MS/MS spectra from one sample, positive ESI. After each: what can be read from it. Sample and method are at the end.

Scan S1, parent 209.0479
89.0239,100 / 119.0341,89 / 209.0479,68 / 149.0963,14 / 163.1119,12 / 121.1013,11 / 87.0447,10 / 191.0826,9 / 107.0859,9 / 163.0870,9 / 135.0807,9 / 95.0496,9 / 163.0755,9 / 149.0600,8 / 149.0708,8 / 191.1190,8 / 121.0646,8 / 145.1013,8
Tentative formulas, best first: C7H13O5S+, score 0.60. Top candidate: [M+H]+ of C7H12O5S. Under C7H13O5S+: fragments: 119.0341 C4H7O4+, 95.0496 C6H7O+, 89.0239 C3H5O3+, 87.0447 C4H7O2+. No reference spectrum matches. Eluted at 0.8 min.

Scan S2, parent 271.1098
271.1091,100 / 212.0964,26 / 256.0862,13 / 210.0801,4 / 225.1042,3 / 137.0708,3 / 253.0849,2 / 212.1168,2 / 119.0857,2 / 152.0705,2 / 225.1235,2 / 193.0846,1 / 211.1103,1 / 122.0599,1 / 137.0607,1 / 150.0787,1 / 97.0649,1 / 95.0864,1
Precursor loses CH2O2 to 225.1042. Small ions: 119.0857 C9H11+. Tentative formulas, best first: C13H20O4P+, score 0.38. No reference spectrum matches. Eluted at 0.8 min.

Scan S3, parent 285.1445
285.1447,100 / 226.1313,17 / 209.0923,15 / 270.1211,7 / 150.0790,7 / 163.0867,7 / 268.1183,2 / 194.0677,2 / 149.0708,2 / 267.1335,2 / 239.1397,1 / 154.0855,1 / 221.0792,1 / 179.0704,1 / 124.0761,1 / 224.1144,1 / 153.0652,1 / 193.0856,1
[M+H]+ of C13H20N2O5; a weak lead is Palythene, CC=CNC1=C(OC)C(=NCC(=O)O)CC(O)(CO)C1 or something close to it. Class: Carboxylic acids and derivatives. (p = 0.55). Eluted at 2.4 min.
Peaks:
- 285.1447: C13H21N2O5+ precursor
- 268.1183: C13H18NO5+
- 239.1397: C12H19N2O3+
- 226.1313: C11H18N2O3+•
- 209.0923: C10H13N2O3+
- 179.0704: C10H11O3+
- 163.0867: C9H11N2O+
- 150.0790: C8H10N2O+•
- 149.0708: C8H9N2O+
- 124.0761: C7H10NO+
Candidates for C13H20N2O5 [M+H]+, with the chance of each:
- 0.28 Palythene, CC=CNC1=C(OC)C(=NCC(=O)O)CC(O)(CO)C1
- 0.72 other

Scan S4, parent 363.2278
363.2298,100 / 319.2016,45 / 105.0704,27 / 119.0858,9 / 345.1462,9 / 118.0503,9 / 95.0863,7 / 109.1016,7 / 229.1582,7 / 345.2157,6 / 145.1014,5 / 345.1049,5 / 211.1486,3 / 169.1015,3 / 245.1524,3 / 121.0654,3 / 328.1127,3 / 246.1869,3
The ion is C20H31N2O4+. Eluted at 2.5 min.

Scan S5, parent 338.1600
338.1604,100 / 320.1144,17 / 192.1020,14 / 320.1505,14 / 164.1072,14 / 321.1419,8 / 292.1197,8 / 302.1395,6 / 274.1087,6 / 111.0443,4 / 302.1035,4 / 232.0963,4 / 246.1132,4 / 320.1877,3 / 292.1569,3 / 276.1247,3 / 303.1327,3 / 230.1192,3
The ion is C17H24NO6+. (p = 0.98). Eluted at 3.2 min.
Peaks:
- 338.1604: C17H24NO6+ precursor
- 320.1505: C17H22NO5+
- 302.1395: C17H20NO4+
- 292.1197: C15H18NO5+
- 276.1247: C15H18NO4+
- 274.1087: C15H16NO4+
- 246.1132: C14H16NO3+
- 230.1192: C14H16NO2+
- 192.1020: C11H14NO2+
- 164.1072: C10H14NO+
- 111.0443: C6H7O2+

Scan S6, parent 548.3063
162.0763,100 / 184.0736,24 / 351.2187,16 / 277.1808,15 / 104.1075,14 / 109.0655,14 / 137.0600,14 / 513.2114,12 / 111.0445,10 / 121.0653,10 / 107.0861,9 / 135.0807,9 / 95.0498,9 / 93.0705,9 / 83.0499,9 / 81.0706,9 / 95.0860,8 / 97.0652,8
Best ion formula, uncertain: C26H46NO11+. (p = 0.86). Eluted at 6.6 min.
Peaks:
- 351.2187: C20H31O5+
- 277.1808: C17H25O3+
- 184.0736: C9H12O4+•
- 162.0763: C6H12NO4+
- 137.0600: C8H9O2+
- 135.0807: C9H11O+
- 121.0653: C8H9O+
- 111.0445: C6H7O2+
- 109.0655: C7H9O+
- 107.0861: C8H11+
- 104.1075: C5H14NO+
- 97.0652: C6H9O+
- 95.0860: C7H11+
- 95.0498: C6H7O+
- 93.0705: C7H9+
- 83.0499: C5H7O+
- 81.0706: C6H9+

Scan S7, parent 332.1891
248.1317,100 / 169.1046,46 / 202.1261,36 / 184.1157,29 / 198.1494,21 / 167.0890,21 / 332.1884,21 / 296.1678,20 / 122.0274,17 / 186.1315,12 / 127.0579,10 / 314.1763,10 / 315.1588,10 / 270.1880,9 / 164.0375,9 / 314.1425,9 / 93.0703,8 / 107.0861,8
Ion C16H30NO4S+, likely [M+H]+ of C16H29NO4S; structure open. (p = 0.89). Eluted at 6.9 min.
Peaks:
- 332.1884: C16H30NO4S+ precursor
- 248.1317: C11H22NO3S+
- 202.1261: C10H20NOS+
- 198.1494: C11H20NO2+
- 186.1315: C10H20NS+
- 184.1157: C10H18NS+
- 169.1046: C10H17S+
- 167.0890: C10H15S+
- 164.0375: C5H10NO3S+
- 127.0579: C7H11S+
- 122.0274: C3H8NO2S+
- 107.0861: C8H11+
- 93.0703: C7H9+

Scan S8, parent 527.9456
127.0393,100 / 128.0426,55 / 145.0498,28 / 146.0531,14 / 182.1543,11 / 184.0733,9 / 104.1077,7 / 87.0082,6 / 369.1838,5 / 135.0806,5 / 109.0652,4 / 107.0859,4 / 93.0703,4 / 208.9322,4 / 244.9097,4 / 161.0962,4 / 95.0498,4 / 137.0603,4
Small ions: 127.0393 C6H7O3+, 104.1077 C5H14NO+, 87.0082 C3H3O3+. No formula scored well. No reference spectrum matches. Eluted at 7.5 min.

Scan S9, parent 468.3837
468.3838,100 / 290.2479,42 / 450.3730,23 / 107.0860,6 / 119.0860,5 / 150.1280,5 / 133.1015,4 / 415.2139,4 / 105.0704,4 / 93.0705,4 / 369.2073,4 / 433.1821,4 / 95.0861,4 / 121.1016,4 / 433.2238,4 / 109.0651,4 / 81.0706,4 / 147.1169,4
Best ion formula, uncertain: C31H50NO2+. Eluted at 8.0 min.

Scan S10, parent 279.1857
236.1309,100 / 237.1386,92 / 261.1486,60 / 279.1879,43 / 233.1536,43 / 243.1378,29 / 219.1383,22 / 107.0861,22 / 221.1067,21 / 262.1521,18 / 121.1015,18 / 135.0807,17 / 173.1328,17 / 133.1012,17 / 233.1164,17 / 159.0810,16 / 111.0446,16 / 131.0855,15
Best ion formula, uncertain: C19H23N2+. Eluted at 8.0 min.

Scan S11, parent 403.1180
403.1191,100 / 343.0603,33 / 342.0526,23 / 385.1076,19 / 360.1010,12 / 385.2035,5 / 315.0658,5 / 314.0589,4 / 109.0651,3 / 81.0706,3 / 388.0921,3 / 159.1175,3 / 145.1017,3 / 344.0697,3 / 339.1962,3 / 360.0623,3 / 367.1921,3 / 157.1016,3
Small ions: 159.1175 C12H15+, 157.1016 C12H13+, 109.0651 C7H9O+, 81.0706 C6H9+. No formula scored well. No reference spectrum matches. Eluted at 8.0 min.

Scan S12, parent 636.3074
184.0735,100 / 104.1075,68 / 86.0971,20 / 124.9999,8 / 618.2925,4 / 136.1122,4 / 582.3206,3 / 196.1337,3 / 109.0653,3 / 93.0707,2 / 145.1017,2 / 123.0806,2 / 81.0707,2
Small ions: 104.1075 C5H14NO+, 86.0971 C5H12N+. Commonly read as 104.1075 (choline), though other structures fit. No formula scored well. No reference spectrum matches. Eluted at 8.2 min.

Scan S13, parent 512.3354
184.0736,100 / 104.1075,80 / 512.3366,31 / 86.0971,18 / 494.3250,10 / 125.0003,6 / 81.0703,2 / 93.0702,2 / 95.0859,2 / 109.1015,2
Tentatively the lipid LPC 16:0;O (C24H50NO8P, [M+H]+). (p = 0.96). Eluted at 8.2 min.
Peaks:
- 512.3366: C24H51NO8P+ precursor
- 494.3250: C24H49NO7P+
- 184.0736: C5H15NO4P+
- 125.0003: C2H6O4P+
- 104.1075: C5H14NO+
- 86.0971: C5H12N+

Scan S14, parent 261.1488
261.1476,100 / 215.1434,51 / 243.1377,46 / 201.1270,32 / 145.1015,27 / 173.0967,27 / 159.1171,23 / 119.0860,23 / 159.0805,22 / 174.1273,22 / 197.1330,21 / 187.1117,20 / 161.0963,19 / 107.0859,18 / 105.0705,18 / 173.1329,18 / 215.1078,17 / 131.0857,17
Precursor loses CH2O2 to 215.1434, C2H6O to 215.1078, CH2O2 + H2O to 197.1330. Small ions: 173.1329 C13H17+, 161.0963 C11H13O+, 159.1171 C12H15+, 131.0857 C10H11+, 119.0860 C9H11+, 107.0859 C8H11+, 105.0705 C8H9+. No formula scored well. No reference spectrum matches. Eluted at 8.4 min.

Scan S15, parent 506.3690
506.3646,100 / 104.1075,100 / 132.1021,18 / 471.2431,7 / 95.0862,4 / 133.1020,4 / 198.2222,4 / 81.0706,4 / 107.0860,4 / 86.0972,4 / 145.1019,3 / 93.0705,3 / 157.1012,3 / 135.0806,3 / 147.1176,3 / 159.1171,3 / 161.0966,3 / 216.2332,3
Small ions: 132.1021 C6H14NO2+, 104.1075 C5H14NO+. Commonly read as 104.1075 (choline), though other structures fit. Tentative formulas, best first: C26H52NO8+, score 0.79. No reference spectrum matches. Eluted at 8.5 min.

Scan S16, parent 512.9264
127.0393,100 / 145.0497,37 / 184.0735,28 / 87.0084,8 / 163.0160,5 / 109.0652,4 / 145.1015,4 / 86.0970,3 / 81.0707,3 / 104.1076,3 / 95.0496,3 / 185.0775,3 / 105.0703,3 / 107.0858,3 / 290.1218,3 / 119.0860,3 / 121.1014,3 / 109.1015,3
Small ions: 127.0393 C6H7O3+, 87.0084 C3H3O3+. No formula scored well. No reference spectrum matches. Eluted at 8.6 min.

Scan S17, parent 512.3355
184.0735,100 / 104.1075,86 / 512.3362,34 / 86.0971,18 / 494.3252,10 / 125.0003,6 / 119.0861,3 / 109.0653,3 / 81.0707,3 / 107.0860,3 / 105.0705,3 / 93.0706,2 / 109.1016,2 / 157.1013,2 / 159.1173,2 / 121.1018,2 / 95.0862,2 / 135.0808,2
Tentatively the lipid LPC 16:0;O (C24H50NO8P, [M+H]+). (p = 0.95). Eluted at 8.6 min.
Peaks:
- 512.3362: C24H51NO8P+ precursor
- 494.3252: C24H49NO7P+
- 184.0735: C5H15NO4P+
- 125.0003: C2H6O4P+
- 104.1075: C5H14NO+
- 86.0971: C5H12N+

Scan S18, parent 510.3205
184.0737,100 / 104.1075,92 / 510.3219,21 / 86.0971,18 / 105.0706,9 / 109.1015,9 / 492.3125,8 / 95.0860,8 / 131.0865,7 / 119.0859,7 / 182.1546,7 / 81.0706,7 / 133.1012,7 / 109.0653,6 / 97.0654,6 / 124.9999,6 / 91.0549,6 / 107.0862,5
Tentatively the lipid LPC 16:1;O (C24H48NO8P, [M+H]+). (p = 0.87). Eluted at 8.9 min.
Peaks:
- 510.3219: C24H49NO8P+ precursor
- 184.0737: C5H15NO4P+
- 182.1546: C11H20NO+
- 131.0865: C10H11+
- 124.9999: C2H6O4P+
- 119.0859: C9H11+
- 109.1015: C8H13+
- 109.0653: C7H9O+
- 107.0862: C8H11+
- 105.0706: C8H9+
- 104.1075: C5H14NO+
- 97.0654: C6H9O+
- 95.0860: C7H11+
- 91.0549: C7H7+
- 86.0971: C5H12N+
- 81.0706: C6H9+

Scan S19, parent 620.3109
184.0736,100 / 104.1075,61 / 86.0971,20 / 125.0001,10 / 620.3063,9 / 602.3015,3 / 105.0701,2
Small ions: 104.1075 C5H14NO+, 86.0971 C5H12N+. Commonly read as 104.1075 (choline), though other structures fit. No formula scored well. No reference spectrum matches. Eluted at 9.2 min.

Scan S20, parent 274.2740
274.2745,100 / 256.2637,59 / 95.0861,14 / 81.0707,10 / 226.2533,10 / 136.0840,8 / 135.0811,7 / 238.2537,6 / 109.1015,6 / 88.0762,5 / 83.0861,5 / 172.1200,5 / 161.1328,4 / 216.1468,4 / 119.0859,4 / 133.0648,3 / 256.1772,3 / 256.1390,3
Ion C16H36NO2+, likely [M+H]+ of C16H35NO2; structure open. (p = 0.79). Eluted at 9.4 min.
Peaks:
- 274.2745: C16H36NO2+ precursor
- 256.2637: C16H34NO+
- 238.2537: C16H32N+
- 226.2533: C15H32N+
- 109.1015: C8H13+
- 95.0861: C7H11+
- 88.0762: C4H10NO+
- 83.0861: C6H11+
- 81.0707: C6H9+

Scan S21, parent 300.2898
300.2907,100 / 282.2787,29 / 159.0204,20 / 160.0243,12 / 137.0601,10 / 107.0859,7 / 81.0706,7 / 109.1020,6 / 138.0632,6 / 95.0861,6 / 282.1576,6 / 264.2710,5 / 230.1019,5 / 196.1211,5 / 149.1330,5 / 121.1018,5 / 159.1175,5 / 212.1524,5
Best ion formula, uncertain: C18H38NO2+. Eluted at 9.6 min.

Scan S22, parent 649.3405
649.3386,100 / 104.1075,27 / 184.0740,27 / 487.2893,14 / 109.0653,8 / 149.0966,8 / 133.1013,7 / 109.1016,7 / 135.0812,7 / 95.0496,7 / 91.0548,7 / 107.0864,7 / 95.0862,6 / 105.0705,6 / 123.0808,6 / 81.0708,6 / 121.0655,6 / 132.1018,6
Precursor loses C6H10O5 to 487.2893. Small ions: 149.0966 C10H13O+, 135.0812 C9H11O+, 123.0808 C8H11O+, 121.0655 C8H9O+, 109.1016 C8H13+, 109.0653 C7H9O+, 107.0864 C8H11+, 105.0705 C8H9+, 104.1075 C5H14NO+, 95.0862 C7H11+, 95.0496 C6H7O+, 91.0548 C7H7+. Commonly read as 104.1075 (choline), 91.0548 (benzyl or tropylium), though other structures fit. No formula scored well. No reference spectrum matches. Eluted at 9.6 min.

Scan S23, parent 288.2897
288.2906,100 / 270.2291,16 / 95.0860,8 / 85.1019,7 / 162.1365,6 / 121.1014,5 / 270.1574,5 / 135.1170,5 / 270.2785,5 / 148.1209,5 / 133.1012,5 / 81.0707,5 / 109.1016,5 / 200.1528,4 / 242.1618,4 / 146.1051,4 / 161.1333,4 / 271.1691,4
Best ion formula, uncertain: C17H38NO2+. Eluted at 10.0 min.

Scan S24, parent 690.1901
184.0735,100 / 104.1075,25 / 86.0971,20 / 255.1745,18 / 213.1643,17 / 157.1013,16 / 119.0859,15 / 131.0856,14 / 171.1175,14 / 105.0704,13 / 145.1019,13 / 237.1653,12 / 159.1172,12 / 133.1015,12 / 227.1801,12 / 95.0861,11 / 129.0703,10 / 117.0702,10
Small ions: 171.1175 C13H15+, 159.1172 C12H15+, 157.1013 C12H13+, 131.0856 C10H11+, 129.0703 C10H9+, 119.0859 C9H11+, 117.0702 C9H9+, 105.0704 C8H9+, 104.1075 C5H14NO+, 95.0861 C7H11+, 86.0971 C5H12N+. Commonly read as 104.1075 (choline), though other structures fit. No formula scored well. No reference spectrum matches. Eluted at 10.0 min.

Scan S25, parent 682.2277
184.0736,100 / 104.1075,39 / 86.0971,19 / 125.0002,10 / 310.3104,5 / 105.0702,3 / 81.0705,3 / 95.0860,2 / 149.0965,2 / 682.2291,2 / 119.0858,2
Small ions: 104.1075 C5H14NO+, 86.0971 C5H12N+. Commonly read as 104.1075 (choline), though other structures fit. No formula scored well. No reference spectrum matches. Eluted at 10.2 min.

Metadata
Source given for the study: environmental samples
Instrument: Q Exactive
Study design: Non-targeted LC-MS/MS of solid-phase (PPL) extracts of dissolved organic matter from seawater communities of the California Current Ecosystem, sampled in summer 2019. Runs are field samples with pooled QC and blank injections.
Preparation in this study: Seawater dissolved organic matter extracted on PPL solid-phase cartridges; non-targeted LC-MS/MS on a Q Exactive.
Extract: PPL solid-phase extraction
Setting: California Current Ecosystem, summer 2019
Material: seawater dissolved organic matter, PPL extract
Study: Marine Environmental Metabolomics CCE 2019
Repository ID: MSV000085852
